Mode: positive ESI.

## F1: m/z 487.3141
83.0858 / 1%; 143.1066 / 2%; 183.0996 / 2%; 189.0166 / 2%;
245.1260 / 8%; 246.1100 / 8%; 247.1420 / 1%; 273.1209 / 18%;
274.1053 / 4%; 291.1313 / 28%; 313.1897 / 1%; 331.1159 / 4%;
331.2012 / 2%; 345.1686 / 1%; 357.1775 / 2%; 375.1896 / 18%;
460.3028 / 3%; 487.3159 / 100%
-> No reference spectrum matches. Candidate ion formulas, none certain: C26H44N2NaO5+ (90% of fragment height). Low-mass fragments fit 143.1066 C8H15O2+. Eluted at 10.7 min.

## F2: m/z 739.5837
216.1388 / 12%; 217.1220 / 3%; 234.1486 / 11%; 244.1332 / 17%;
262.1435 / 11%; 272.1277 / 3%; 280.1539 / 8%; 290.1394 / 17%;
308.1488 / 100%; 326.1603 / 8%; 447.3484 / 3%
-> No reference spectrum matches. Candidate ion formulas, none certain: C42H79N2O8+ (90% of fragment height). If C42H79N2O8+: peaks explained: 326.1603 C16H24NO6+, 308.1488 C16H22NO5+, 290.1394 C16H20NO4+, 280.1539 C15H22NO4+, 262.1435 C15H20NO3+, 244.1332 C15H18NO2+, 234.1486 C14H20NO2+, 216.1388 C14H18NO+. Eluted at 11.5 min.

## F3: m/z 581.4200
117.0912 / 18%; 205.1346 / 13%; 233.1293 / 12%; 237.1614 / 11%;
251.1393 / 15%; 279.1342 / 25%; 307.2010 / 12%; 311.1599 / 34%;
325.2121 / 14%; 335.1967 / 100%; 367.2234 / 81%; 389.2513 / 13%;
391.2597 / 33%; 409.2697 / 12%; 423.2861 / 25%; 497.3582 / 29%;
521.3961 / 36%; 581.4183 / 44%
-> Best ion formula, uncertain: C32H62NaO5S+. Another ion of the same compound would help confirm this. Much of the strong signal is not assigned to this ion. Eluted at 11.2 min.

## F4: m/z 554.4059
85.1015 / 21% "C6H13+"; 87.0443 / 7% "C4H7O2+"; 89.0598 / 59%; 97.1014 / 7% "C7H13+";
117.0912 / 9% "C6H13O2+"; 133.0861 / 12%; 177.1124 / 9%; 206.1179 / 26% "C12H16NO2+";
224.1287 / 13% "C12H18NO3+"; 234.1128 / 21% "C13H16NO3+"; 238.1444 / 9% "C13H20NO3+"; 252.1232 / 54% "C13H18NO4+";
280.1177 / 53% "C14H18NO5+"; 284.1499 / 12% "C14H22NO5+"; 285.2794 / 6% "C18H37O2+"; 392.2440 / 100%;
396.2766 / 7% "C22H38NO5+ loss of C9H18O2"; 424.2712 / 12% "C23H38NO6+ loss of C8H18O"
-> Best ion formula, uncertain: C31H56NO7+. Another ion of the same compound would help confirm this. Confidence 0.52. Eluted at 11.5 min.

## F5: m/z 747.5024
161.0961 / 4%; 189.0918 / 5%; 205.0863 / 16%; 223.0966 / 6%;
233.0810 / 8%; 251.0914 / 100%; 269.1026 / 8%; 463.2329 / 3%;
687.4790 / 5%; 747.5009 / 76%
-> Best ion formula, uncertain: C40H70N2NaO9+. What was isolated is the M+2 isotope of that ion. Confidence 0.53. Eluted at 11.8 min.

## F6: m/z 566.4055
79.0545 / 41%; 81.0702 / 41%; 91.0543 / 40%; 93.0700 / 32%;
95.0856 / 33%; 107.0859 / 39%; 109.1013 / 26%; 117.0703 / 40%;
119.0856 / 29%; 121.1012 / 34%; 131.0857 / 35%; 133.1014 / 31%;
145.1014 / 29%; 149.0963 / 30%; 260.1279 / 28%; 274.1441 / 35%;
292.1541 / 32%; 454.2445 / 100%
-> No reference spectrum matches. No confident formula. Low-mass fragments fit 149.0963 C10H13O+, 145.1014 C11H13+, 133.1014 C10H13+, 131.0857 C10H11+, 121.1012 C9H13+, 119.0856 C9H11+, 117.0703 C9H9+, 109.1013 C8H13+, 107.0859 C8H11+, 95.0856 C7H11+, 93.0700 C7H9+, 91.0543 C7H7+, 81.0702 C6H9+, 79.0545 C6H7+. Eluted at 11.3 min.

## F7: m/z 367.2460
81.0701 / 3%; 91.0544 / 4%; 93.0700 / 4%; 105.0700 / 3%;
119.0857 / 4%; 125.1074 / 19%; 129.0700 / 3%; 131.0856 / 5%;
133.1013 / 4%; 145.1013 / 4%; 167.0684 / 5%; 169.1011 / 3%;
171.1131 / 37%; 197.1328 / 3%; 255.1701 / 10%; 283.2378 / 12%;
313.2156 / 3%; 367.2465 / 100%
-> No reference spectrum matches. Candidate ion formulas, none certain: C17H31N6O3+ (96% of fragment height). Low-mass fragments fit 169.1011 C13H13+, 145.1013 C11H13+, 133.1013 C10H13+, 131.0856 C10H11+, 129.0700 C10H9+, 125.1074 C7H13N2+, 119.0857 C9H11+, 105.0700 C8H9+, 93.0700 C7H9+, 91.0544 C7H7+, 81.0701 C6H9+. Eluted at 10.5 min.

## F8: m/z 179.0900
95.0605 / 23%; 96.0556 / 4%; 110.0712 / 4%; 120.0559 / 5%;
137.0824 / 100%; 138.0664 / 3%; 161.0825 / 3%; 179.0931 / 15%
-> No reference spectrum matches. No confident formula. Low-mass fragments fit 137.0824 C6H9N4+, 95.0605 C5H7N2+. Eluted at 11.2 min.

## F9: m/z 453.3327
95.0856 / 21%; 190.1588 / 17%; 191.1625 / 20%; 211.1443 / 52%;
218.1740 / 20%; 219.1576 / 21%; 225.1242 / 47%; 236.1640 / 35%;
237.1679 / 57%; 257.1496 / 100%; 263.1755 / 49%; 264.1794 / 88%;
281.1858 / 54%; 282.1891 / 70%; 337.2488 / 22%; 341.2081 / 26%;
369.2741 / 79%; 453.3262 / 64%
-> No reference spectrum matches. No confident formula. Low-mass fragments fit 95.0856 C7H11+. Eluted at 10.9 min.

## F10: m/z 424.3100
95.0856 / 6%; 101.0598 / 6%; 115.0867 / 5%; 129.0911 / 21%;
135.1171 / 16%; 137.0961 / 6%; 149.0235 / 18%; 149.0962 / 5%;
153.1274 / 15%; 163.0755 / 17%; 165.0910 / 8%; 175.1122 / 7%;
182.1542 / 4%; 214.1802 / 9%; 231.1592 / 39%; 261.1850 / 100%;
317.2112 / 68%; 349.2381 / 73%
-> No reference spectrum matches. No confident formula. Low-mass fragments fit 153.1274 C10H17O+, 149.0962 C10H13O+, 137.0961 C9H13O+, 135.1171 C10H15+, 129.0911 C7H13O2+, 101.0598 C5H9O2+, 95.0856 C7H11+. Eluted at 11.0 min.

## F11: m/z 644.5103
121.0649 / 5% "C8H9O+"; 123.0806 / 4%; 139.0755 / 11% "C8H11O2+"; 149.0601 / 7% "C9H9O2+";
167.0706 / 12% "C9H11O3+"; 169.0867 / 3%; 177.0547 / 5% "C10H9O3+"; 185.0811 / 11% "C9H13O4+";
195.0655 / 12% "C10H11O4+"; 213.0761 / 100% "C10H13O5+"; 231.0868 / 7% "C10H15O6+"; 255.0860 / 3%;
343.2125 / 4%; 447.3469 / 2%
-> Likely formula C36H66O8 ([M+NH4]+, ion C36H70NO8+). Confidence 0.78. Eluted at 11.5 min.

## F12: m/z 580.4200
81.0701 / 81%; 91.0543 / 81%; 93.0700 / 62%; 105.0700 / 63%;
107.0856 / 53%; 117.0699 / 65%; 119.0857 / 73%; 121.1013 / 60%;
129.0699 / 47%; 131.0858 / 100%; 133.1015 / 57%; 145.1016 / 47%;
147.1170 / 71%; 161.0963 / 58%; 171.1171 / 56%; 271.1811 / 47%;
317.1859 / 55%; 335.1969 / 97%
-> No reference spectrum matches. No confident formula. Low-mass fragments fit 171.1171 C13H15+, 147.1170 C11H15+, 145.1016 C11H13+, 133.1015 C10H13+, 131.0858 C10H11+, 129.0699 C10H9+, 121.1013 C9H13+, 119.0857 C9H11+, 117.0699 C9H9+, 107.0856 C8H11+, 105.0700 C8H9+, 93.0700 C7H9+, 91.0543 C7H7+, 81.0701 C6H9+. Eluted at 11.2 min.

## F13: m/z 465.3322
137.1074 / 10% "C8H13N2+"; 164.1438 / 12% "C11H18N+"; 192.1383 / 31% "C12H18NO+"; 205.1334 / 27% "C12H17N2O+";
206.1179 / 12% "C12H16NO2+"; 210.1491 / 24% "C12H20NO2+"; 223.1445 / 56% "C12H19N2O2+"; 238.1437 / 17% "C13H20NO3+";
251.1392 / 43% "C13H19N2O3+"; 269.1496 / 100% "C13H21N2O4+ loss of C13H24O"; 291.2067 / 11% "C17H27N2O2+ loss of C9H18O3"; 318.2184 / 16% "C20H30O3+•";
335.1962 / 18% "C18H27N2O4+ loss of C8H18O"; 336.1994 / 30%; 353.2086 / 9% "C18H29N2O5+ loss of C8H16"; 363.2645 / 39% "C21H35N2O3+ loss of C5H10O2";
381.2753 / 100% "C21H37N2O4+ loss of C5H8O"; 429.2224 / 15%
-> Best ion formula, uncertain: C26H45N2O5+. Confidence 0.60. Eluted at 10.7 min.

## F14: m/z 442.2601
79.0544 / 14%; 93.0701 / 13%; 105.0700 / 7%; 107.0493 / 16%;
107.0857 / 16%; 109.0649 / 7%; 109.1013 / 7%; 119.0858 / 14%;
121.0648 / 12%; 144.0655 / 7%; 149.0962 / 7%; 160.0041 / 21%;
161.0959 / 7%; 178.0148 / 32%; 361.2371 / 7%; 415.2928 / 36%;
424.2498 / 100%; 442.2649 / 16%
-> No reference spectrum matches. No confident formula. Losses from the precursor: H2O to 424.2498. Low-mass fragments fit 149.0962 C10H13O+, 144.0655 C6H10NO3+, 121.0648 C8H9O+, 119.0858 C9H11+, 109.1013 C8H13+, 109.0649 C7H9O+, 107.0857 C8H11+, 107.0493 C7H7O+, 105.0700 C8H9+, 93.0701 C7H9+, 79.0544 C6H7+. Eluted at 10.5 min.

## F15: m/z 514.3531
86.9482 / 3%; 95.0857 / 4%; 97.1336 / 3%; 107.0492 / 39% "C7H7O+";
109.1011 / 6% "C8H13+"; 121.0650 / 4%; 121.1014 / 5% "C9H13+"; 149.0600 / 87% "C9H9O2+";
160.0262 / 5%; 163.1115 / 8% "C11H15O+"; 205.1227 / 100% "C13H17O2+"; 207.1526 / 4%;
219.1753 / 39% "C15H23O+"; 233.1905 / 16% "C16H25O+"; 243.7609 / 4%; 329.1394 / 6% "C19H21O5+ loss of C12H27N";
365.4273 / 4%; 447.3439 / 5%
-> Likely formula C31H44O5 ([M+NH4]+, ion C31H48NO5+). Confidence 0.86. Eluted at 11.2 min.
Chance of each structure for C31H44O5 [M+NH4]+: Cc1cc(CCC(=O)O)cc(C(C)(C)C)c1OC(=O)CCc1cc(C(C)(C)C)c(O)c(C(C)(C)C)c1 0.15; something else 0.85

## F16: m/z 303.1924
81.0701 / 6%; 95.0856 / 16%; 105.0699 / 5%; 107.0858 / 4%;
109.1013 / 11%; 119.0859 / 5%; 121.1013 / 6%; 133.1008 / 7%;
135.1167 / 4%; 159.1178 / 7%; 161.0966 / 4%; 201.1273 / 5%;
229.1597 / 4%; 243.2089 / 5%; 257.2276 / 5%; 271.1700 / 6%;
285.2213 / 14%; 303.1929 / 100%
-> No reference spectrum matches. No confident formula. Low-mass fragments fit 135.1167 C10H15+, 133.1008 C10H13+, 121.1013 C9H13+, 119.0859 C9H11+, 109.1013 C8H13+, 107.0858 C8H11+, 105.0699 C8H9+, 95.0856 C7H11+, 81.0701 C6H9+. Eluted at 10.8 min.

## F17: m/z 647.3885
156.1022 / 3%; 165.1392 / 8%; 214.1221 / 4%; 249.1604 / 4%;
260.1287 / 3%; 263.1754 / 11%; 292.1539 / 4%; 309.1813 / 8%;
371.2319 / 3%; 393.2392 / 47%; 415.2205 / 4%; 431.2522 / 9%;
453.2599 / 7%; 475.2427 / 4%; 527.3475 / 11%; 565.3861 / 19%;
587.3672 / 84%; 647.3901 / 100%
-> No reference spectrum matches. No confident formula. Losses from the precursor: C2H4O2 to 587.3672. Low-mass fragments fit 165.1392 C10H17N2+. Eluted at 10.9 min.

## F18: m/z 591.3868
91.9249 / 1%; 119.0323 / 1%; 147.0435 / 1%; 149.0596 / 1% "C9H9O2+";
165.0547 / 3% "C9H9O3+"; 193.0498 / 3% "C10H9O4+"; 211.0604 / 13% "C10H11O5+"; 307.1148 / 2% "C14H20NaO6+";
367.1361 / 5% "C16H24NaO8+"; 418.2315 / 1%; 419.2404 / 10% "C22H36NaO6+ loss of C10H20O2"; 479.2623 / 21% "C24H40NaO8+ loss of C8H16";
531.3654 / 6% "C30H52NaO6+ loss of C2H4O2"; 591.3867 / 100% "C32H56NaO8+ (precursor)"
-> Likely formula C32H56O8 ([M+Na]+, ion C32H56NaO8+). Class: Carboxylic acids and derivatives. Confidence 0.87. Eluted at 12.2 min.

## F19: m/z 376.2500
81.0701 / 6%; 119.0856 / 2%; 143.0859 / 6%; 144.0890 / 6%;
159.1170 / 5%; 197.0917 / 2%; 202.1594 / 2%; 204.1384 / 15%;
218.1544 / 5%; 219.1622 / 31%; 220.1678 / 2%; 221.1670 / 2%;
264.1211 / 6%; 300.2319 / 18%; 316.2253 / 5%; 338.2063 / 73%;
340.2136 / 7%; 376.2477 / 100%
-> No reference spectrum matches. No confident formula. Low-mass fragments fit 159.1170 C12H15+, 143.0859 C11H11+, 81.0701 C6H9+. Eluted at 10.8 min.

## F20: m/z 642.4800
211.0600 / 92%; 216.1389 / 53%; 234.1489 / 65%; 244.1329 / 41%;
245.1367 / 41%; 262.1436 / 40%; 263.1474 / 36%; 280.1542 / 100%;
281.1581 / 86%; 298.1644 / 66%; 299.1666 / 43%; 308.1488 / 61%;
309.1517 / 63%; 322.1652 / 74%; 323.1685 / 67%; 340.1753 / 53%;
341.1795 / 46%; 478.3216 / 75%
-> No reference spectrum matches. No confident formula. Eluted at 11.6 min.

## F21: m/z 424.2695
81.0701 / 29% "C6H9+"; 85.0286 / 31% "C4H5O2+"; 89.0597 / 34%; 91.0545 / 30% "C7H7+";
93.0700 / 35% "C7H9+"; 101.0598 / 84% "C5H9O2+"; 105.0700 / 32% "C8H9+"; 107.0490 / 40% "C7H7O+";
129.0547 / 76% "C6H9O3+"; 133.0649 / 33% "C9H9O+"; 133.1013 / 43% "C10H13+"; 151.1124 / 44% "C10H15O+";
181.0860 / 30% "C10H13O3+"; 193.0864 / 40% "C11H13O3+"; 311.1633 / 34% "C20H23O3+ loss of C3H15NO3"; 325.1795 / 30% "C21H25O3+ loss of C2H13NO3";
343.1902 / 100% "C21H27O4+ loss of C2H11NO2"; 424.2732 / 39% "C23H38NO6+ (precursor)"
-> Best ion formula, uncertain: C23H38NO6+. Confidence 0.77. Eluted at 10.6 min.

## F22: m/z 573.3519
109.0262 / 2%; 231.1496 / 6% "C14H19N2O+"; 249.1601 / 9% "C14H21N2O2+"; 250.1437 / 3% "C14H20NO3+";
271.1422 / 3% "C14H20N2NaO2+"; 271.1780 / 6% "C15H24N2NaO+"; 277.1544 / 16% "C15H21N2O3+"; 278.1385 / 4% "C15H20NO4+";
295.1652 / 9% "C15H23N2O4+"; 303.1675 / 2% "C15H24N2NaO3+"; 357.2153 / 7% "C19H30N2NaO3+"; 379.2233 / 22%;
389.2808 / 3%; 401.2064 / 5% "C20H30N2NaO5+ loss of C10H20O2"; 461.2267 / 3% "C22H34N2NaO7+ loss of C8H16"; 491.3482 / 30%;
513.3304 / 48% "C28H46N2NaO5+ loss of C2H4O2"; 573.3502 / 100% "C30H50N2NaO7+ (precursor)"
-> Best ion formula, uncertain: C30H50N2NaO7+. Confidence 0.51. Eluted at 10.6 min.

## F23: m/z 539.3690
81.0701 / 4% "C6H9+"; 85.0286 / 5% "C4H5O2+"; 89.0599 / 4%; 139.1230 / 21% "C8H15N2+";
205.1336 / 4% "C12H17N2O+"; 223.1446 / 21% "C12H19N2O2+"; 223.1806 / 4% "C13H23N2O+"; 237.1602 / 46% "C13H21N2O2+";
251.1398 / 5% "C13H19N2O3+"; 252.1238 / 5% "C13H18NO4+"; 255.1703 / 10% "C13H23N2O3+"; 283.1651 / 93% "C14H23N2O4+";
307.2013 / 6% "C17H27N2O3+"; 335.1961 / 6% "C18H27N2O4+"; 367.2233 / 100% "C19H31N2O5+ loss of C10H20O2"; 395.2921 / 5% "C22H39N2O4+ loss of C7H12O3";
447.3477 / 4%; 479.3490 / 47% "C27H47N2O5+ loss of C2H4O2"
-> Likely formula C29H50N2O7 ([M+H]+, ion C29H51N2O7+). Confidence 0.76. Eluted at 10.8 min.

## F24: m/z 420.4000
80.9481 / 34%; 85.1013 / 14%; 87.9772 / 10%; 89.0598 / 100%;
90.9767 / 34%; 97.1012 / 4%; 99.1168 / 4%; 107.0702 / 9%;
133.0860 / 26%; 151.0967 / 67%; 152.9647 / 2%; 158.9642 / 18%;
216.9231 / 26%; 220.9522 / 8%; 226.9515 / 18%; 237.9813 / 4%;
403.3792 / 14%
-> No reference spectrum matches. No confident formula. Low-mass fragments fit 151.0967 C6H15O4+, 133.0860 C6H13O3+, 107.0702 C4H11O3+, 89.0598 C4H9O2+, 85.1013 C6H13+. Eluted at 12.7 min.

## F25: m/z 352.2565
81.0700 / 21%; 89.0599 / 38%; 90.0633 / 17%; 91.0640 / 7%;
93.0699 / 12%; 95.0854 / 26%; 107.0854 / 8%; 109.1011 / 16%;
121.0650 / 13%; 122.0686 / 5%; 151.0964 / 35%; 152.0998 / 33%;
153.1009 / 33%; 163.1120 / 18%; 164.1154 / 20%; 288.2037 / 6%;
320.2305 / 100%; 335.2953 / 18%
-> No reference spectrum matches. No confident formula. Losses from the precursor: CH4O to 320.2305. Low-mass fragments fit 121.0650 C8H9O+, 109.1011 C8H13+, 107.0854 C8H11+, 95.0854 C7H11+, 93.0699 C7H9+, 89.0599 C4H9O2+, 81.0700 C6H9+. Eluted at 11.0 min.

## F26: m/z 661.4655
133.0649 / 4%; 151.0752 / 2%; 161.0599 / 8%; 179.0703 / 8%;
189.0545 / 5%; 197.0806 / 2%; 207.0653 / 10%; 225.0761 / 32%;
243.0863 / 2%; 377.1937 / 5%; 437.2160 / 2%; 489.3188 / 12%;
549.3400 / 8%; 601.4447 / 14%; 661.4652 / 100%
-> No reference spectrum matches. Candidate ion formulas, none certain: C37H66NaO8+ (100% of fragment height). Top candidate: [M+Na]+ of C37H66O8. If C37H66NaO8+: fragment formulas: 549.3400 C29H50NaO8+, 489.3188 C27H46NaO6+, 437.2160 C21H34NaO8+, 377.1937 C19H30NaO6+, 243.0863 C11H15O6+, 225.0761 C11H13O5+, 207.0653 C11H11O4+, 197.0806 C10H13O4+, 189.0545 C11H9O3+, 179.0703 C10H11O3+, 161.0599 C10H9O2+, 151.0752 C9H11O2+, 133.0649 C9H9O+. Losses from the precursor: C2H4O2 to 601.4447. Eluted at 12.0 min.

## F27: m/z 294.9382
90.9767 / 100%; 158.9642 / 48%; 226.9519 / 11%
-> Reads as inorganic or metal-containing ion. Confidence 0.80. Eluted at 11.9 min.

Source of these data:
Source: Pseudo-nitzschia delicatissima
MS platform: Q-Exactive
Sample: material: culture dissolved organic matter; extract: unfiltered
Project: Pseudonitzschia Metabolomes
